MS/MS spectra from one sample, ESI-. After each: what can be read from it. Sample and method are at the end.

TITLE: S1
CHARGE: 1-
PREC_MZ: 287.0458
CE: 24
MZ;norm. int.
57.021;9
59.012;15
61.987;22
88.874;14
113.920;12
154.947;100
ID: Likely inorganic or metal-containing ion. Estimated probability 0.80. Retention 782 s.

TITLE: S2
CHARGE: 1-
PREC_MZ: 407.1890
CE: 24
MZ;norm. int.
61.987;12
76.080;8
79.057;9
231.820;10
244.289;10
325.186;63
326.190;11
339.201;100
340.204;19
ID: Best ion formula, uncertain: C20H32NaO5S-. Another ion of the same compound would help confirm this. Retention 785 s.

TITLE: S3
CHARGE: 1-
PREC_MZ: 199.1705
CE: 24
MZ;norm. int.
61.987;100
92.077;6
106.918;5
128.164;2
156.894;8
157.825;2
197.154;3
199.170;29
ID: Likely inorganic or metal-containing ion. Estimated probability 0.80. The spectrum may be mixed. Retention 785 s.

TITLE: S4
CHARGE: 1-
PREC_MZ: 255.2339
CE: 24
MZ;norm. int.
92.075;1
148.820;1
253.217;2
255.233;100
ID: Best ion formula, uncertain: C16H31O2-. Possibly formed in the source. Retention 786 s.

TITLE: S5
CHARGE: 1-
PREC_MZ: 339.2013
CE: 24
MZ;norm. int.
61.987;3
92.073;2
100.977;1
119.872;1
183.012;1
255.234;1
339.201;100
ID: Best ion formula, uncertain: C19H31O3S-. This scan alone may not settle the call. Retention 788 s.

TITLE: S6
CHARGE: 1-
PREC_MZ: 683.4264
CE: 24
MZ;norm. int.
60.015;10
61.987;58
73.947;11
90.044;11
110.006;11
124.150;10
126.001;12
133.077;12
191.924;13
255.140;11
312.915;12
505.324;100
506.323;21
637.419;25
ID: Losses from the precursor: CH2O2 to 637.419. Formula: undetermined. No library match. Retention 789 s.

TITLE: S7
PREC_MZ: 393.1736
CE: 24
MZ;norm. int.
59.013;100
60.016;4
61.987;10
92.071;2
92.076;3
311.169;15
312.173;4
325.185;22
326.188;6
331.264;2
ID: Best ion formula, uncertain: C19H30NaO5S-. Another ion of the same compound would help confirm this. Retention 789 s.

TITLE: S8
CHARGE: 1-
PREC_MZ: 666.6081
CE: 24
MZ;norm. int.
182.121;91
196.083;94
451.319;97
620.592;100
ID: Best ion formula, uncertain: C41H80NO5-. Some main peaks are unassigned, so the spectrum may be mixed. Retention 792 s.

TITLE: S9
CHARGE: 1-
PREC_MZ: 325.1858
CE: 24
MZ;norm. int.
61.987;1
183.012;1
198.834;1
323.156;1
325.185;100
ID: The ion is C18H29O3S-. This scan alone may not settle the call. Retention 793 s.

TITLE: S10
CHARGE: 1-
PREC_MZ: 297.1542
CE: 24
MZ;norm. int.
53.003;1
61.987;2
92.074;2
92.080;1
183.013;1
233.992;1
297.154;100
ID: The ion is C16H25O3S-. Retention 794 s.

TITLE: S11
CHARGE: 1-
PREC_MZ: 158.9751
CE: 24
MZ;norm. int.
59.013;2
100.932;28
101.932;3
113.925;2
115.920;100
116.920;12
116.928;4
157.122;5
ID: Likely inorganic or metal-containing ion. Estimated probability 0.80. Retention 794 s.

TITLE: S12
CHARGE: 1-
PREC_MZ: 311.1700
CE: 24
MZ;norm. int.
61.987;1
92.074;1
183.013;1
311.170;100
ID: Best ion formula, uncertain: C17H27O3S-. Estimated probability 0.79. Retention 795 s.
Assigned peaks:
  183.013 C8H7O3S-
  311.170 C17H27O3S- precursor

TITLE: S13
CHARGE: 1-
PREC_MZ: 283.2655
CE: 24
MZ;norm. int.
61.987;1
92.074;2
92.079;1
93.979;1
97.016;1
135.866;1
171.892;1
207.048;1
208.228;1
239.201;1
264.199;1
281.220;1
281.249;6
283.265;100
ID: The ion is C18H35O2-. This scan alone may not settle the call. Retention 795 s.

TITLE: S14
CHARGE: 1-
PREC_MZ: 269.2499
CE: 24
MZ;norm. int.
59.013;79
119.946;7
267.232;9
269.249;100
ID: C17H33O2-; most likely C17H34O2 as [M-H]-. No structure assigned. The spectrum may be mixed. Retention 799 s.

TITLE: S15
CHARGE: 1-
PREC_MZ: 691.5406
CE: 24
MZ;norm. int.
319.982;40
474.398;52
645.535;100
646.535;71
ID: Likely inorganic or metal-containing ion. Estimated probability 0.65. Retention 799 s.

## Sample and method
Source: Homo sapiens
MS platform: Thermo Q Exactive Orbitrap
Study design: Untargeted lipidomics of three human cell types (THP1, K562 and mobilized peripheral blood CD34+ cells) at baseline, focusing on phospholipids relevant to endosomal antiviral immunity. The design compares cell types, each with three replicates, in both ionisation polarities.
Strain: mobilized peripheral blood CD34+ cells
Material: cultured cells
Sample metadata: chromatography: Reversed phase; ACQUITY UPLC HSS T3 (150 x 2.1mm,1.8um); group: mPB-CD34+
Title: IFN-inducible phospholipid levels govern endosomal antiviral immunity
